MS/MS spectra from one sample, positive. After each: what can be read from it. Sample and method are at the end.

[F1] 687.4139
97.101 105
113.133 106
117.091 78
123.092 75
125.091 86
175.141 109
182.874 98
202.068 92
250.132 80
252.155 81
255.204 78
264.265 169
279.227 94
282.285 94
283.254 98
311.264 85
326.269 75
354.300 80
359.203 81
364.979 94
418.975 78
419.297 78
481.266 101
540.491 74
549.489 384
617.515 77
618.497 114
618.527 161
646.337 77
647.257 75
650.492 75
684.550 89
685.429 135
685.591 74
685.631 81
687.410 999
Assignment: Small ions: 123.092 C7H11N2+, 113.133 C8H17+, 97.101 C7H13+. tR 10.7 min.

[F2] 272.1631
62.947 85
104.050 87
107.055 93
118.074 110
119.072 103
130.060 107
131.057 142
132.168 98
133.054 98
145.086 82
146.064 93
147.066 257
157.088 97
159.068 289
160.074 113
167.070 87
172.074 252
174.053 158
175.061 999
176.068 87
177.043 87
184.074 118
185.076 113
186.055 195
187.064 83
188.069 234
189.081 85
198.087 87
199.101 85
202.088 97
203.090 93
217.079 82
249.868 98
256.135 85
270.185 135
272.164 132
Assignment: Ion formula probably C17H22NO2+. This scan alone may not settle the call. tR 11.0 min.
Annotated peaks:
- m/z 104.050 C7H6N+ (loss of C10H16O2)
- m/z 184.074 C12H10NO+ (loss of C5H12O)
- m/z 186.055 C11H8NO2+ (loss of C6H14)
- m/z 256.135 C16H18NO2+ (loss of CH4)
- m/z 272.164 C17H22NO2+ (precursor)

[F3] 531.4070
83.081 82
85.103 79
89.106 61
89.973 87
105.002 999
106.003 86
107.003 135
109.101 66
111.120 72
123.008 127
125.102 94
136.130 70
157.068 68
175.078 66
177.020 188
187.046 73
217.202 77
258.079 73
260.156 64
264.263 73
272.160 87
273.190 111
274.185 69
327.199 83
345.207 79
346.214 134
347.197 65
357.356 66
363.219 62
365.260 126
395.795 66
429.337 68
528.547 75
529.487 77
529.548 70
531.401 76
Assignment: The ion is C30H59O5S+. Much of the strong signal is not assigned to this ion. tR 10.9 min.

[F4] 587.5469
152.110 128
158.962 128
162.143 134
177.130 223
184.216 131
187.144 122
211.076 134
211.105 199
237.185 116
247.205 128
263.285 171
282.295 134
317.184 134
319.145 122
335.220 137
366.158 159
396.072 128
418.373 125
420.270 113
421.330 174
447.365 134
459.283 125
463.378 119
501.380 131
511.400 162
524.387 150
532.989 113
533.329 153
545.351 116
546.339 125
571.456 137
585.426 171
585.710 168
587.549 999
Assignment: Ion formula probably C36H72N2NaO2+. This ion alone may not settle the call. Much of the strong signal is not assigned to this ion. tR 10.3 min.

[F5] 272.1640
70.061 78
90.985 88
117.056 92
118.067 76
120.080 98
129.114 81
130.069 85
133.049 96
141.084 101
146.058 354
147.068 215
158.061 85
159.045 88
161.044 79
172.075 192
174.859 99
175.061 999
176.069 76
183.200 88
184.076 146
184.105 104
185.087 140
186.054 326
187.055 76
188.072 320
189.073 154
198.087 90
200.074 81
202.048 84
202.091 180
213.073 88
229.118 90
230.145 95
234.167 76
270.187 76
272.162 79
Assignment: Ion C17H22NO2+, likely [M+H]+ of C17H21NO2; structure open. tR 10.3 min.

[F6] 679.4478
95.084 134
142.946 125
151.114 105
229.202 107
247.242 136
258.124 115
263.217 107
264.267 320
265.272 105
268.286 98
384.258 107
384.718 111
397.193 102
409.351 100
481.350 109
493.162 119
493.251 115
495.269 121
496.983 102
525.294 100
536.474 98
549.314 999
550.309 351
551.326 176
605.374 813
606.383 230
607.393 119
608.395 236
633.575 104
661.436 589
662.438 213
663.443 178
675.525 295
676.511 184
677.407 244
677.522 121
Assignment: Mass differences fit H2O to 661.436. Candidate ion formulas, none certain: C44H59N2O4+, score 0.48. tR 10.9 min.

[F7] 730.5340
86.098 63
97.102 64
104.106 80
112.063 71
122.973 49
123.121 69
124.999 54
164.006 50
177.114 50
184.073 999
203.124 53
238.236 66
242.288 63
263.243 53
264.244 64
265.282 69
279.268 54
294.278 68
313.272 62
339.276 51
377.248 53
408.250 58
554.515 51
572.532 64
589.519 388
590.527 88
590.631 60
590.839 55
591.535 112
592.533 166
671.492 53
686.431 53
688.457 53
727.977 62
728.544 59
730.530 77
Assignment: Ion formula probably C40H77NO8P+. Class: Glycerophospholipids. tR 10.2 min.
Annotated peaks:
- m/z 97.102 C7H13+
- m/z 104.106 C5H14NO+
- m/z 124.999 C2H6O4P+
- m/z 184.073 C5H15NO4P+
- m/z 279.268 C19H35O+
- m/z 294.278 C19H36NO+
- m/z 313.272 C19H37O3+
- m/z 408.250 C19H39NO6P+
- m/z 554.515 C34H68NO4+ (loss of C6H9O4P)
- m/z 589.519 C38H69O4+ (loss of C2H8NO4P)
- m/z 590.527 C34H73NO4P+ (loss of C6H4O4)
- m/z 591.535 C38H71O4+ (loss of C2H6NO4P)
- m/z 592.533 C37H70NO4+ (loss of C3H7O4P)
- m/z 730.530 C40H77NO8P+ (precursor)

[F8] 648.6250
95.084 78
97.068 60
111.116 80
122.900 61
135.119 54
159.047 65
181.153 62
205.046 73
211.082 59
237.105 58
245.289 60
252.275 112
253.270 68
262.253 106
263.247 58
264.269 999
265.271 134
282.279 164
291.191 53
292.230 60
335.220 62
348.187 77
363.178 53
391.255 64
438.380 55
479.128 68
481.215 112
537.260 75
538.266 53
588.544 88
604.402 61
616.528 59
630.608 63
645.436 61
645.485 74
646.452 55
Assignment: Probably Cer 42:2;O2, C42H81NO3, as [M+H]+. tR 11.0 min.
Annotated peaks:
- m/z 111.116 C8H15+
- m/z 262.253 C18H32N+
- m/z 264.269 C18H34N+
- m/z 282.279 C18H36NO+

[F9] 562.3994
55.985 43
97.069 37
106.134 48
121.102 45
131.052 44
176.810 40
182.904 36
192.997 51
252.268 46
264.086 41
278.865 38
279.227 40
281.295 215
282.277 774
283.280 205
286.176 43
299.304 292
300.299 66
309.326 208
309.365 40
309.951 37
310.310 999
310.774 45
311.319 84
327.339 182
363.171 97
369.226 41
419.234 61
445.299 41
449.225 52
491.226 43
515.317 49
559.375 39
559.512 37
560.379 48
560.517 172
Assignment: Ion formula probably C33H57NO4P+. tR 10.4 min.
Annotated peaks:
- m/z 121.102 C9H13+
- m/z 252.268 C17H34N+
- m/z 282.277 C18H36NO+
- m/z 310.310 C20H40NO+
- m/z 363.171 C20H28O4P+ (loss of C13H29N)
- m/z 419.234 C24H36O4P+ (loss of C9H21N)
Possible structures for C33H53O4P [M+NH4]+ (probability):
- bis(2,4-ditert-butylphenyl) pentyl phosphate, CCCCCOP(=O)(Oc1ccc(C(C)(C)C)cc1C(C)(C)C)Oc1ccc(C(C)(C)C)cc1C(C)(C)C 0.12
- not listed 0.88

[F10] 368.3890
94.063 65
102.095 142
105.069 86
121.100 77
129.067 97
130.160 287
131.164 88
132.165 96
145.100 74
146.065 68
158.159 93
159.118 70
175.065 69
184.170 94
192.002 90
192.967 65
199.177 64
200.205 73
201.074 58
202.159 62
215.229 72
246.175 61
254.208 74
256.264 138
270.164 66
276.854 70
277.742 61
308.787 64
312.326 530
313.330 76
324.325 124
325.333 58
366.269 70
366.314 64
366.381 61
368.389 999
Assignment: Ion formula probably C24H50NO+. tR 11.0 min.

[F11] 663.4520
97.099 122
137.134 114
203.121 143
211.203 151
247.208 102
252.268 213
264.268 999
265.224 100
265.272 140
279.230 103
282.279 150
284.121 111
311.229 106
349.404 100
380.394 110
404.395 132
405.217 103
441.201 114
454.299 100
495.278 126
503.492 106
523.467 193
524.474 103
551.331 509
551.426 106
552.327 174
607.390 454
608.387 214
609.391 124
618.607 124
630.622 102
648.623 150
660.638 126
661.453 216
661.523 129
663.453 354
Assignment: The ion is C42H64O4P+. This scan alone may not settle the call. Much of the strong signal is not assigned to this ion. tR 10.1 min.

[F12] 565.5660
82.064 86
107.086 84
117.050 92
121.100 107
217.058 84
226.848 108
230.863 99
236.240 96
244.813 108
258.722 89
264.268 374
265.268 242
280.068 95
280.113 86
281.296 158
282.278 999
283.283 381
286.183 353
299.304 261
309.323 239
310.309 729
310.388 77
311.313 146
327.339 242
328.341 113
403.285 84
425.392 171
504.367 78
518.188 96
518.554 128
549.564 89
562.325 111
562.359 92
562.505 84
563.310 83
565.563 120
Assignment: Ion formula probably C36H73N2O2+. This scan alone may not settle the call. tR 10.9 min.
Annotated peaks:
- m/z 82.064 C5H8N+
- m/z 107.086 C8H11+
- m/z 264.268 C18H34N+
- m/z 281.296 C18H37N2+
- m/z 282.278 C18H36NO+
- m/z 299.304 C18H39N2O+
- m/z 310.309 C20H40NO+
- m/z 327.339 C20H43N2O+
- m/z 565.563 C36H73N2O2+ (precursor)
Possible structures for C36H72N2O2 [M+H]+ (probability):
- N-[2-(hexadecanoylamino)ethyl]octadecanamide, CCCCCCCCCCCCCCCCCC(=O)NCCNC(=O)CCCCCCCCCCCCCCC 0.21
- N-[4-(hexadecanoylamino)butyl]hexadecanamide, CCCCCCCCCCCCCCCC(=O)NCCCCNC(=O)CCCCCCCCCCCCCCC 0.07
- not listed 0.72

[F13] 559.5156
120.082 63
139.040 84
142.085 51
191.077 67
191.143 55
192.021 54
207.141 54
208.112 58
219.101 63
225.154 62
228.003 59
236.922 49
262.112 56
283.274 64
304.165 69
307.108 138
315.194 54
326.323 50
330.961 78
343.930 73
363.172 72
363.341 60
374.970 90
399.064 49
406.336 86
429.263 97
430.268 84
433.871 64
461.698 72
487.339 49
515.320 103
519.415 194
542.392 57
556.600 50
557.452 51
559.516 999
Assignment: Ion formula probably C34H68N2NaO2+. This ion alone may not settle the call. tR 10.5 min.

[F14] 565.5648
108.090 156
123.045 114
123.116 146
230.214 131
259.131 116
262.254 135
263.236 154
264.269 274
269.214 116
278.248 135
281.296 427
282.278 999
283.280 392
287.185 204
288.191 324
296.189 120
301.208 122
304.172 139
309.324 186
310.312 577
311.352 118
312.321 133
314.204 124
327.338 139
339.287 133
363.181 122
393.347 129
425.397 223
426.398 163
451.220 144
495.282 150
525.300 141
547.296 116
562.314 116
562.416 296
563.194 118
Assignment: Ion formula probably C36H73N2O2+. This scan alone may not settle the call. tR 10.1 min.

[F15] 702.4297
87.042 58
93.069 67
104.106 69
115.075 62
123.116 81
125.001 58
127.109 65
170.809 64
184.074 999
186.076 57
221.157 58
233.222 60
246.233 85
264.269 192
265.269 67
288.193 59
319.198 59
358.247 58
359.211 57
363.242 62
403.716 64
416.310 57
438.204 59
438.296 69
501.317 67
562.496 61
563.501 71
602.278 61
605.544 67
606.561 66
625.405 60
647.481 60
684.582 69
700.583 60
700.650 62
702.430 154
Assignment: Tentatively the lipid PS 30:3 (C36H64NO10P, [M+H]+). This scan alone may not settle the call. tR 11.0 min.
Annotated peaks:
- m/z 93.069 C7H9+
- m/z 104.106 C5H14NO+
- m/z 115.075 C6H11O2+
- m/z 123.116 C9H15+
- m/z 125.001 C2H6O4P+
- m/z 184.074 C5H15NO4P+
- m/z 264.269 C18H34N+
- m/z 438.296 C21H45NO6P+
- m/z 501.317 C23H50O9P+
- m/z 625.405 C31H62O10P+ (loss of C5H3N)
- m/z 702.430 C36H65NO10P+ (precursor)

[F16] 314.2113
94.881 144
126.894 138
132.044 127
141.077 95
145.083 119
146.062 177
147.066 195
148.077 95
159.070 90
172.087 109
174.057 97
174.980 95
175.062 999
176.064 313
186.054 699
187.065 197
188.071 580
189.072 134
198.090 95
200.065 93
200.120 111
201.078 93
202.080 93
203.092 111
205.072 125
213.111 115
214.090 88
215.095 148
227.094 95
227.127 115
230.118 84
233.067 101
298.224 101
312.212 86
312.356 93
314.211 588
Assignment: Ion C20H28NO2+, likely [M+H]+ of C20H27NO2; structure open. tR 10.7 min.
Annotated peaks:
- m/z 132.044 C8H6NO+ (loss of C12H22O)
- m/z 186.054 C11H8NO2+ (loss of C9H20)
- m/z 188.071 C11H10NO2+ (loss of C9H18)
- m/z 230.118 C14H16NO2+ (loss of C6H12)
- m/z 314.211 C20H28NO2+ (precursor)

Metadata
Source given for the study: Homo sapiens
Acquired on: maXis
Preparation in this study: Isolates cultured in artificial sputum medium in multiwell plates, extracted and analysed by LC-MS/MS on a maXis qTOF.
Material: culture
Medium: artificial sputum medium
Study: CF Strains ASM Media
MassIVE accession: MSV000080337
